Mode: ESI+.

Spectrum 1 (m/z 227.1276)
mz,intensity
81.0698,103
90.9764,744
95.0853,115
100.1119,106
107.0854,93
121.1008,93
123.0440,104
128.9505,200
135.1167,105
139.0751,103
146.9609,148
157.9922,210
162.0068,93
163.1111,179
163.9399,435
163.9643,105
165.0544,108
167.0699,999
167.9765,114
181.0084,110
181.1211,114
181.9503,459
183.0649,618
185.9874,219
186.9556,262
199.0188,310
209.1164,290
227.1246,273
Likely formula C12H18O4 ([M+H]+, ion C12H19O4+). Observed at 234 s.

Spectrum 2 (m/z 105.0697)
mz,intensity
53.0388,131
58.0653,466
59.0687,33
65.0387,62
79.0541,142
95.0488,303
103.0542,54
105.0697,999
Ion formula C8H9+; adduct and structure open. Observed at 237 s.

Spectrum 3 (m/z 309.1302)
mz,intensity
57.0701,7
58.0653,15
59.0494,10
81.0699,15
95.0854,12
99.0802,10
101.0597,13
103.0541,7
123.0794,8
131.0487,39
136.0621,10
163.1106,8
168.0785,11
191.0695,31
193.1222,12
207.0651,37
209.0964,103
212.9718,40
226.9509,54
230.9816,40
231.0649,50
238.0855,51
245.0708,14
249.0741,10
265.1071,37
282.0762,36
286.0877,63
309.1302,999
Tentative composition C14H22NaO6+. This ion alone may not settle the call. Observed at 240 s.

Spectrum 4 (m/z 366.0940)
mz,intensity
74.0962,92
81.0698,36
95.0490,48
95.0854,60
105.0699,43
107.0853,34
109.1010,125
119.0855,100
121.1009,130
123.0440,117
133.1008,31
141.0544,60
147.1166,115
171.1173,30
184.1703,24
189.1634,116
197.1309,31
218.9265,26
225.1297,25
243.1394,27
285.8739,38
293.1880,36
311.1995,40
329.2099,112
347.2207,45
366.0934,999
Low-mass fragments fit 147.1166 C11H15+, 141.0544 C7H9O3+, 133.1008 C10H13+, 123.0440 C7H7O2+, 121.1009 C9H13+, 119.0855 C9H11+, 109.1010 C8H13+, 107.0853 C8H11+, 105.0699 C8H9+, 95.0854 C7H11+, 95.0490 C6H7O+, 81.0698 C6H9+, 74.0962 C4H12N+. Tentative formulas, best first: C13H21NO9P+ (68% of fragment height). Observed at 241 s.

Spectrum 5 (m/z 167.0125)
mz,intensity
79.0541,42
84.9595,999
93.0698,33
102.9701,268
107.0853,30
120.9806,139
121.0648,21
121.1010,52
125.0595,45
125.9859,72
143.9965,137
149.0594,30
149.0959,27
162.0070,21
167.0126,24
Likely inorganic or metal-containing ion. Observed at 242 s.

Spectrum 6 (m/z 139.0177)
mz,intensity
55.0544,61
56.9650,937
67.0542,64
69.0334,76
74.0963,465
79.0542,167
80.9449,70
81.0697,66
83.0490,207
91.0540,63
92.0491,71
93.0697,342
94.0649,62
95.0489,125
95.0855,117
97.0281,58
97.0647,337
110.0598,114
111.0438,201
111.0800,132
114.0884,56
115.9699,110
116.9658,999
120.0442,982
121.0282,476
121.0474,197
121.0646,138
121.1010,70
Likely calcium adduct ion: CaC4H7N2O+. A better scan would help confirm this. Observed at 242 s.

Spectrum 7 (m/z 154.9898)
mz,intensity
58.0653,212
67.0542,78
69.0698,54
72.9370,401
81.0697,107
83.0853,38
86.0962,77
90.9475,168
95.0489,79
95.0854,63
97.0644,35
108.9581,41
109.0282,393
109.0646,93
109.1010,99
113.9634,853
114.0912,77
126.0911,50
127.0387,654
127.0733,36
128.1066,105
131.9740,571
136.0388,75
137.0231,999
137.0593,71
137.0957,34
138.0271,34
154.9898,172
Likely iron adduct ion: FeC4H7N2O+. Observed at 243 s.

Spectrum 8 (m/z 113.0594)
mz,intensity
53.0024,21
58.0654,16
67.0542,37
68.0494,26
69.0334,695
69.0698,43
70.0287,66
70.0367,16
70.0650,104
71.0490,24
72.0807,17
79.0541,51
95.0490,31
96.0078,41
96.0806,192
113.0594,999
Low-mass fragments fit 79.0541 C6H7+, 70.0287 C3H4NO+, 69.0698 C5H9+, 69.0334 C4H5O+, 67.0542 C5H7+. Observed at 247 s.

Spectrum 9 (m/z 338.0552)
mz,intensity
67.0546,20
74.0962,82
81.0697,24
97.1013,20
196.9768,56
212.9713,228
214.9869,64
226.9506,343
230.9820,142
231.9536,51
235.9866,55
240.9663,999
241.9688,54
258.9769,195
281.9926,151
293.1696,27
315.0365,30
Likely inorganic or metal-containing ion. Observed at 247 s.

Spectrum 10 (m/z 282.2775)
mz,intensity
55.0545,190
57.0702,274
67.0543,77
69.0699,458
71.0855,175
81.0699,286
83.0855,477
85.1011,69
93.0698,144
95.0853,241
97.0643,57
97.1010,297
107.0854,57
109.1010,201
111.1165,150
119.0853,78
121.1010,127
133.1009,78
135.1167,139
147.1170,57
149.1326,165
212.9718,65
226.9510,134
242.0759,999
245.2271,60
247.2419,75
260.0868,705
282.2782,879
Ion formula C18H36NO+; adduct and structure open. Class: Fatty Acyls. Observed at 247 s.
Peak assignments: 55.0545 = C4H7+; 57.0702 = C4H9+; 67.0543 = C5H7+; 69.0699 = C5H9+; 71.0855 = C5H11+; 81.0699 = C6H9+; 83.0855 = C6H11+; 85.1011 = C6H13+; 93.0698 = C7H9+; 95.0853 = C7H11+; 97.0643 = C6H9O+; 97.1010 = C7H13+; 107.0854 = C8H11+; 109.1010 = C8H13+; 111.1165 = C8H15+; 119.0853 = C9H11+; 121.1010 = C9H13+; 133.1009 = C10H13+; 135.1167 = C10H15+; 147.1170 = C11H15+; 149.1326 = C11H17+; 247.2419 = C18H31+; 282.2782 = C18H36NO+ (precursor)

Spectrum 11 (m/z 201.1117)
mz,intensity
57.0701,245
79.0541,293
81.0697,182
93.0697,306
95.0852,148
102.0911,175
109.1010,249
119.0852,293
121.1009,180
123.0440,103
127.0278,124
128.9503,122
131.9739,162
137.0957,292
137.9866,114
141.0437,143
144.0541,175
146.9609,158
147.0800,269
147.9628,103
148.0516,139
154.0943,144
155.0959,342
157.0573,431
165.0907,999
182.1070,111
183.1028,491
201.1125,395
Likely formula C10H16O4 ([M+H]+, ion C10H17O4+). Observed at 248 s.
Peak assignments: 57.0701 = C4H9+; 79.0541 = C6H7+; 81.0697 = C6H9+; 93.0697 = C7H9+; 95.0852 = C7H11+; 109.1010 = C8H13+; 119.0852 = C9H11+; 121.1009 = C9H13+; 123.0440 = C7H7O2+; 137.0957 = C9H13O+; 147.0800 = C10H11O+; 165.0907 = C10H13O2+; 201.1125 = C10H17O4+ (precursor)

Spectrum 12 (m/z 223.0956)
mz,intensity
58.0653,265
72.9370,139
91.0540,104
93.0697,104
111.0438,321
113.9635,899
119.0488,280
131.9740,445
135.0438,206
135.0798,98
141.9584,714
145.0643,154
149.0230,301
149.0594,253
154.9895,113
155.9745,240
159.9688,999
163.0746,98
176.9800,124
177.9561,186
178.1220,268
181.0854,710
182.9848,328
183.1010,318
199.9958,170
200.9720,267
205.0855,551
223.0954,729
Likely formula C12H14O4 ([M+H]+, ion C12H15O4+). Much of the strong signal is not assigned to this ion. Observed at 249 s.

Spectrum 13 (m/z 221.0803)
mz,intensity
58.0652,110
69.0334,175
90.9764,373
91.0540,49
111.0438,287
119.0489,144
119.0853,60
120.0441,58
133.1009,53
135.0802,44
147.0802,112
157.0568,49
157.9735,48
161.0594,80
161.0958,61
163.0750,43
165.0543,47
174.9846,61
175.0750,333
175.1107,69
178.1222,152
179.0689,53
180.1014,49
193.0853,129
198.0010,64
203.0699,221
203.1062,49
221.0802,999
Ion formula C12H13O4+; adduct and structure open. Observed at 250 s.
Peak assignments: 69.0334 = C4H5O+; 91.0540 = C7H7+; 111.0438 = C6H7O2+; 119.0489 = C8H7O+; 119.0853 = C9H11+; 133.1009 = C10H13+; 135.0802 = C9H11O+; 147.0802 = C10H11O+; 161.0594 = C10H9O2+; 163.0750 = C10H11O2+; 165.0543 = C9H9O3+; 175.0750 = C11H11O2+; 179.0689 = C10H11O3+; 193.0853 = C11H13O3+; 203.0699 = C12H11O3+; 221.0802 = C12H13O4+ (precursor)

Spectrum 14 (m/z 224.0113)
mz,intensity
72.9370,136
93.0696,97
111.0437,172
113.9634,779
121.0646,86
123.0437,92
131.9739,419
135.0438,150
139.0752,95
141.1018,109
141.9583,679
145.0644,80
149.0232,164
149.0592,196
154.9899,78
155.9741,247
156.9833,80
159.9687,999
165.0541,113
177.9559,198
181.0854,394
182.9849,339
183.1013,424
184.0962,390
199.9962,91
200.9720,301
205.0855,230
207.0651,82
Likely iron adduct ion: FeC7H10N3O2+. Observed at 250 s.

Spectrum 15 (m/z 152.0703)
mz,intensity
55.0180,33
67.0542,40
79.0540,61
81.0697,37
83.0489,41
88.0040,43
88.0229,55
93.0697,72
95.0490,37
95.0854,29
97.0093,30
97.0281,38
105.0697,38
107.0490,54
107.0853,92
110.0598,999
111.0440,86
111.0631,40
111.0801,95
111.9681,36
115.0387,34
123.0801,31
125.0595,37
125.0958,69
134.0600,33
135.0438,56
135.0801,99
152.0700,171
Likely formula C8H9NO2 ([M+H]+, ion C8H10NO2+). Observed at 252 s.
Peak assignments: 79.0540 = C6H7+; 83.0489 = C5H7O+; 93.0697 = C7H9+; 107.0490 = C7H7O+; 110.0598 = C6H8NO+; 111.0440 = C6H7O2+; 135.0438 = C8H7O2+; 152.0700 = C8H10NO2+ (precursor)
Possible structures for C8H9NO2 [M+H]+ (probability): Acetaminophen, CC(=O)Nc1ccc(O)cc1 (0.31); 3-Acetamidophenol, CC(=O)Nc1cccc(O)c1 (0.08); something else (0.61)

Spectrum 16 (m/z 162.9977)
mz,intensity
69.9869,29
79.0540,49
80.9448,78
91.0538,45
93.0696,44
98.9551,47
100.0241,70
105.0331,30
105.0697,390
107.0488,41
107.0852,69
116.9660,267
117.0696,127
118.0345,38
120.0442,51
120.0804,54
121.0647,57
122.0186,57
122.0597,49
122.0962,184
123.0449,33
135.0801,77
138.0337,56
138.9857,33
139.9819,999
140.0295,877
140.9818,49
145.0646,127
Likely inorganic or metal-containing ion. A better scan would help confirm this. Observed at 253 s.

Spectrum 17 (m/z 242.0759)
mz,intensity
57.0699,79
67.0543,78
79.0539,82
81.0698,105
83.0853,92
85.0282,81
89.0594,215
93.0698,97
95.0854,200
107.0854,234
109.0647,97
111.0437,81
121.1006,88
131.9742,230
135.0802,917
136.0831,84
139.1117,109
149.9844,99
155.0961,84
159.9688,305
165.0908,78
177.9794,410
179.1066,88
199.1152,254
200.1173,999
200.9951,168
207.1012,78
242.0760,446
Low-mass fragments fit 111.0437 C6H7O2+, 89.0594 C4H9O2+, 85.0282 C4H5O2+, 57.0699 C4H9+. Observed at 258 s.

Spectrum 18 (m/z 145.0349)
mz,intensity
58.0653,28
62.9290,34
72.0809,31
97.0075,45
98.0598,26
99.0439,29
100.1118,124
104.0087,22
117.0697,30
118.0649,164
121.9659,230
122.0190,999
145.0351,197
Unassigned. Observed at 259 s.

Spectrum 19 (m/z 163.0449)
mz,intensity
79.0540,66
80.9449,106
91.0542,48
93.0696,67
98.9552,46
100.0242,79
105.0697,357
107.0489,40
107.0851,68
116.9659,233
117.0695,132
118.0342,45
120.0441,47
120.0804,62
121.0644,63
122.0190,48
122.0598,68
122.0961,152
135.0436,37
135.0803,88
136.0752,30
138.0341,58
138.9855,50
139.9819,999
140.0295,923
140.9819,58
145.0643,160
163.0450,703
Low-mass fragments fit 117.0695 C9H9+. Observed at 260 s.

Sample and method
Instrument: Q Exactive
Run type: blank
Method: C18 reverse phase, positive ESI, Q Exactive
Dataset: Chemical and Genetic Fungal Diversity
Repository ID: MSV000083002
